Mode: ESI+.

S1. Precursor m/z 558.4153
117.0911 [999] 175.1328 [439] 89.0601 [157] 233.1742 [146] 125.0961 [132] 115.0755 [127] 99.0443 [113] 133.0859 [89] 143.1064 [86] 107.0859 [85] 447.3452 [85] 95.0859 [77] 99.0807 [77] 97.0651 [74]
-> Ranked ion formulas (unconfirmed): C34H56NO5+ (score 0.87, explains 100%). If C34H56NO5+: main product ions: 447.3452 C28H47O4+, 233.1742 C12H25O4+, 175.1328 C9H19O3+, 143.1064 C8H15O2+, 125.0961 C8H13O+, 117.0911 C6H13O2+, 115.0755 C6H11O2+, 107.0859 C8H11+, 99.0807 C6H11O+, 99.0443 C5H7O2+, 97.0651 C6H9O+, 95.0859 C7H11+. Elutes at 4.2 min.

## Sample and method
Source given for the study: environmental samples
Acquired on: Q Exactive
Setting: roommates apartment
Extract: 50% ethanol swab
Material: surface swab
Project: MS Human Habitat Group 4
